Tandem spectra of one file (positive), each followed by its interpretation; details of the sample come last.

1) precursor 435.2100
- (60.045, 13%) (C2H6NO+)
- (70.066, 41%) (C4H8N+)
- (72.081, 31%) (C4H10N+)
- (74.060, 23%) (C3H8NO+)
- (84.045, 34%) (C4H6NO+)
- (84.081, 26%) (C5H10N+)
- (86.097, 100%) (C5H12N+)
- (101.071, 14%) (C4H9N2O+)
- (102.055, 11%) (C4H8NO2+)
- (110.072, 21%) (C5H8N3+)
- (120.081, 11%) (C8H10N+)
- (129.102, 26%)
- (130.050, 55%) (C5H8NO3+)
- (130.065, 37%) (C9H8N+)
- (132.081, 11%) (C9H10N+)
- (133.061, 11%) (C4H9N2O3+)
- (147.077, 73%) (C5H11N2O3+)
- (148.061, 12%) (C5H10NO4+)
- (159.092, 45%) (C10H11N2+)
- (169.134, 23%) (C9H17N2O+)
- (170.060, 18%) (C11H8NO+)
- (170.097, 10%) (C12H12N+)
- (173.129, 15%) (C8H17N2O2+)
- (187.144, 12%) (C9H19N2O2+)
- (190.083, 13%) (C6H12N3O4+)
- (217.138, 18%)
- (235.092, 12%) (C8H15N2O6+)
- (248.124, 22%) (C9H18N3O5+)
Annotation: Likely formula C17H30N4O9 ([M+H]+, ion C17H31N4O9+). This scan alone may not settle the call. Estimated probability 0.78. Elutes at 0.6 min.

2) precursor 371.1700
- (70.066, 30%) (C4H8N+)
- (72.081, 34%) (C4H10N+)
- (84.045, 12%) (C4H6NO+)
- (84.081, 29%) (C5H10N+)
- (86.097, 100%) (C5H12N+)
- (101.071, 9%) (C4H9N2O+)
- (102.055, 6%) (C4H8NO2+)
- (110.072, 6%) (C5H8N3+)
- (116.071, 2%)
- (120.081, 23%) (C8H10N+)
- (129.066, 7%) (C5H9N2O2+)
- (129.103, 33%)
- (130.050, 19%) (C5H8NO3+)
- (130.087, 7%) (C6H12NO2+)
- (132.102, 9%) (C6H14NO2+)
- (143.118, 2%)
- (147.077, 31%) (C5H11N2O3+)
- (147.113, 11%) (C6H15N2O2+)
- (171.150, 6%) (C9H19N2O+)
- (173.092, 5%) (C7H13N2O3+)
- (175.108, 2%)
- (185.165, 4%) (C10H21N2O+)
- (189.124, 5%) (C8H17N2O3+)
- (199.181, 22%)
- (203.102, 2%)
- (226.120, 4%)
- (227.176, 6%)
- (246.145, 2%)
Annotation: Tentative composition C17H24N4NaO4+. Another ion of the same compound would help confirm this. Estimated probability 0.83. Elutes at 0.9 min.

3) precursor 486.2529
- (70.066, 100%) (C4H8N+)
- (72.081, 26%) (C4H10N+)
- (84.045, 8%) (C4H6NO+)
- (84.081, 32%) (C5H10N+)
- (86.097, 43%) (C5H12N+)
- (102.055, 6%) (C4H8NO2+)
- (102.092, 11%) (C5H12NO+)
- (110.071, 10%) (C5H8N3+)
- (129.102, 30%)
- (187.109, 7%) (C8H15N2O3+)
- (206.072, 5%) (C13H8N3+)
- (214.194, 5%)
- (229.156, 7%) (C11H21N2O3+)
- (249.926, 7%)
- (439.033, 6%)
Annotation: Likely formula C21H35N5O8 ([M+H]+, ion C21H36N5O8+). Estimated probability 0.74. Elutes at 1.3 min.

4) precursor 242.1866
- (55.055, 3%)
- (70.066, 18%) (C4H8N+)
- (72.081, 7%) (C4H10N+)
- (84.045, 14%) (C4H6NO+)
- (84.081, 33%) (C5H10N+)
- (86.097, 55%) (C5H12N+)
- (101.108, 3%)
- (129.066, 12%) (C5H9N2O2+)
- (129.102, 100%)
- (152.107, 4%)
- (197.128, 3%)
- (242.188, 16%) (C12H24N3O2+ precursor)
Annotation: [M+H-H2O]+ of C12H25N3O3; a weak lead is isoleucyl-lysine, CCC(C)C(N)C(=O)NC(CCCCN)C(=O)O or something close to it. Class: Carboxylic acids and derivatives. Estimated probability 0.50. Elutes at 1.4 min.
Structure candidates, most likely first: isoleucyl-lysine, CCC(C)C(N)C(=O)NC(CCCCN)C(=O)O as [M+H-H2O]+, p=0.09; 3-(4-aminobutyl)-6-(2-methylpropyl)piperazine-2,5-dione, CC(C)CC1NC(=O)C(CCCCN)NC1=O as [M+H]+, p=0.08; something else, p=0.83

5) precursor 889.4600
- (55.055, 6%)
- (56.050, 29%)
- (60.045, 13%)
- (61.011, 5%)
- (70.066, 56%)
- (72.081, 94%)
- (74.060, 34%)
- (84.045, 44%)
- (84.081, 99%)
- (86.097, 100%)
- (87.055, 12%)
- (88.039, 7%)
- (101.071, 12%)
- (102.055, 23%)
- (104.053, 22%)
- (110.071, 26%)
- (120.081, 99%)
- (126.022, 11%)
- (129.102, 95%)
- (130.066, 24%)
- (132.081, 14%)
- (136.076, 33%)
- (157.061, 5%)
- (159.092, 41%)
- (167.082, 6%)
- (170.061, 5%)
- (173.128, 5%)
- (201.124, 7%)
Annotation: By mass alone: 167.082 C8H11N2O2+, 159.092 C10H11N2+, 136.076 C8H10NO+, 132.081 C9H10N+, 130.066 C9H8N+, 120.081 C8H10N+, 110.071 C5H8N3+, 102.055 C4H8NO2+, 101.071 C4H9N2O+, 88.039 C3H6NO2+, 87.055 C3H7N2O+, 86.097 C5H12N+, 84.081 C5H10N+, 84.045 C4H6NO+, 74.060 C3H8NO+, 72.081 C4H10N+, 70.066 C4H8N+, 60.045 C2H6NO+, 56.050 C3H6N+, 55.055 C4H7+. Commonly read as 159.092 (tryptophan immonium), 136.076 (tyrosine immonium), 130.066 (indole methylene), though other structures fit. Formula: undetermined. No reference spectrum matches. Elutes at 4.0 min.

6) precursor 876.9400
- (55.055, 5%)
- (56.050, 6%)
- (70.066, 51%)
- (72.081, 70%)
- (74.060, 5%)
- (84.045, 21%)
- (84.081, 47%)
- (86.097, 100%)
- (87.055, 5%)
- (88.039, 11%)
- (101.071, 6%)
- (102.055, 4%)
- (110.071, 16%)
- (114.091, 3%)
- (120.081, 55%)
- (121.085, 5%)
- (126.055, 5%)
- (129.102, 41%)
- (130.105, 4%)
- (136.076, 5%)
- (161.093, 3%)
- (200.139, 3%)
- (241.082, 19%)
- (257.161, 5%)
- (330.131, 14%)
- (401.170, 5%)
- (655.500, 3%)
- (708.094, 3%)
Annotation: By mass alone: 120.081 C8H10N+, 110.071 C5H8N3+, 101.071 C4H9N2O+, 88.039 C3H6NO2+, 87.055 C3H7N2O+, 86.097 C5H12N+, 84.081 C5H10N+, 84.045 C4H6NO+, 74.060 C3H8NO+, 72.081 C4H10N+, 70.066 C4H8N+, 56.050 C3H6N+, 55.055 C4H7+. Commonly read as 120.081 (phenylalanine immonium), 110.071 (histidine immonium), 86.097 (leucine or isoleucine immonium), though other structures fit. Formula: undetermined. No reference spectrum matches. Elutes at 4.3 min.

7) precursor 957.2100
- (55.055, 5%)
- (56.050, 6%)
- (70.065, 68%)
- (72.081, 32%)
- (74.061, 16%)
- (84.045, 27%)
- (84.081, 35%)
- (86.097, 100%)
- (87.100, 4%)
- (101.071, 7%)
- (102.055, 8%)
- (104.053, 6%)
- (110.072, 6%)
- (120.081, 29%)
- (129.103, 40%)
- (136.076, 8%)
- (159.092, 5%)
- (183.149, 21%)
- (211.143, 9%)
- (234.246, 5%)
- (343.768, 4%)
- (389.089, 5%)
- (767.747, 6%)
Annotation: By mass alone: 136.076 C8H10NO+, 120.081 C8H10N+, 110.072 C5H8N3+, 102.055 C4H8NO2+, 101.071 C4H9N2O+, 86.097 C5H12N+, 84.081 C5H10N+, 84.045 C4H6NO+, 74.061 C3H8NO+, 72.081 C4H10N+, 70.065 C4H8N+, 56.050 C3H6N+, 55.055 C4H7+. Commonly read as 120.081 (phenylalanine immonium), 86.097 (leucine or isoleucine immonium), 84.081 (lysine or pipecolate immonium), though other structures fit. Formula: undetermined. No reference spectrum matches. Elutes at 4.3 min.

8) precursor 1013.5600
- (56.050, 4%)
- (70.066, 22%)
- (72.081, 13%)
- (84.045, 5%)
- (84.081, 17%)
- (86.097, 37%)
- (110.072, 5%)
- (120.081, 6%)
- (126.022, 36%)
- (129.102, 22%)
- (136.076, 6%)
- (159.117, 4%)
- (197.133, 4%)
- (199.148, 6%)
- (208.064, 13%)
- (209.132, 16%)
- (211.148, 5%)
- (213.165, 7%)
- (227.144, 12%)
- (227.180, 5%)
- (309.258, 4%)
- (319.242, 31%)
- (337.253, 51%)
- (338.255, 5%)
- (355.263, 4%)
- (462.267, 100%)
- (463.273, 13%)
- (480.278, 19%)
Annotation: By mass alone: 136.076 C8H10NO+, 120.081 C8H10N+, 110.072 C5H8N3+, 86.097 C5H12N+, 84.081 C5H10N+, 72.081 C4H10N+, 70.066 C4H8N+. Commonly read as 86.097 (leucine or isoleucine immonium), 84.081 (lysine or pipecolate immonium), 70.066 (proline immonium), though other structures fit. Formula: undetermined. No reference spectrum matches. Elutes at 4.3 min.

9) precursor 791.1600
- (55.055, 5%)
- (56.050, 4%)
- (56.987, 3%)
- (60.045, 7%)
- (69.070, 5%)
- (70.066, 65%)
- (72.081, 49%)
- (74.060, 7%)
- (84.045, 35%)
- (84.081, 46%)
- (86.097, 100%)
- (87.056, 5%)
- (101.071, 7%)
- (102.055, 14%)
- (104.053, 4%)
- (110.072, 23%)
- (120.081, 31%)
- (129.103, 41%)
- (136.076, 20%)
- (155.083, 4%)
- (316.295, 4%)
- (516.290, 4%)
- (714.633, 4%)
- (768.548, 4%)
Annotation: By mass alone: 136.076 C8H10NO+, 120.081 C8H10N+, 110.072 C5H8N3+, 102.055 C4H8NO2+, 101.071 C4H9N2O+, 86.097 C5H12N+, 84.081 C5H10N+, 84.045 C4H6NO+, 74.060 C3H8NO+, 72.081 C4H10N+, 70.066 C4H8N+, 60.045 C2H6NO+, 55.055 C4H7+. Commonly read as 136.076 (tyrosine immonium), 120.081 (phenylalanine immonium), 110.072 (histidine immonium), though other structures fit. Formula: undetermined. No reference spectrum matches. Elutes at 4.6 min.

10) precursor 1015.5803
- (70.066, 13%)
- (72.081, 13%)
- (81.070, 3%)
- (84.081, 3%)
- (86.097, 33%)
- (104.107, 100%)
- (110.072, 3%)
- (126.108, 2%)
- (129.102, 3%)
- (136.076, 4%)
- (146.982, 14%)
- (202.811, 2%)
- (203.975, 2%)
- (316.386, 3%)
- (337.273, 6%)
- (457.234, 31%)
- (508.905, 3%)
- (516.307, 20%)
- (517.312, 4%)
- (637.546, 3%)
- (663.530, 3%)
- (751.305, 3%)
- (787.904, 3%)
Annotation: By mass alone: 104.107 C5H14NO+, 86.097 C5H12N+, 72.081 C4H10N+, 70.066 C4H8N+. Commonly read as 104.107 (choline), 86.097 (leucine or isoleucine immonium), though other structures fit. Formula: undetermined. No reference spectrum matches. Elutes at 5.8 min.

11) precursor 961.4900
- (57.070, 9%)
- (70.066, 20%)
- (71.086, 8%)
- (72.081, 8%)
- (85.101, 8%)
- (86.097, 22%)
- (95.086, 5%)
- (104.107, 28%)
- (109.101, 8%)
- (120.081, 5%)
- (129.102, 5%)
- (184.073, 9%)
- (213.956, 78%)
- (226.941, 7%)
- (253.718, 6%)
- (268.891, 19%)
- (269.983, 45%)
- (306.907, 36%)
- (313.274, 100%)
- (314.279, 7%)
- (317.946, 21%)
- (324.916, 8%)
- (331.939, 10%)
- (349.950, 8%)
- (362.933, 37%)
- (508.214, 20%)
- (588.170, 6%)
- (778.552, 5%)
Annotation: By mass alone: 120.081 C8H10N+, 109.101 C8H13+, 104.107 C5H14NO+, 95.086 C7H11+, 86.097 C5H12N+, 85.101 C6H13+, 72.081 C4H10N+, 71.086 C5H11+, 70.066 C4H8N+, 57.070 C4H9+. Commonly read as 104.107 (choline), 70.066 (proline immonium), though other structures fit. Formula: undetermined. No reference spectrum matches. Elutes at 6.2 min.

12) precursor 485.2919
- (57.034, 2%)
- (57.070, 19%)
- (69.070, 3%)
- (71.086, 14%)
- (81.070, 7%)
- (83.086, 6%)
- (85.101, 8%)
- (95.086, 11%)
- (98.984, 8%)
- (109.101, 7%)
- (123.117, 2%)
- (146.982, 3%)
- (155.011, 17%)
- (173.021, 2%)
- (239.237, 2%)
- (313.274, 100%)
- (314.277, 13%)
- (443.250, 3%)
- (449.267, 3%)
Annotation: By mass alone: 109.101 C8H13+, 95.086 C7H11+, 85.101 C6H13+, 83.086 C6H11+, 81.070 C6H9+, 71.086 C5H11+, 57.070 C4H9+. Formula: undetermined. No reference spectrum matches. Elutes at 6.6 min.

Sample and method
Organism: Mus musculus
Instrument: Q Exactive
Extract: methanol-water (1:1)
Method: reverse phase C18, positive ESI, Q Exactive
Dataset: ABX 3D Mouse Plates 1-16
Tags: 3DMouse
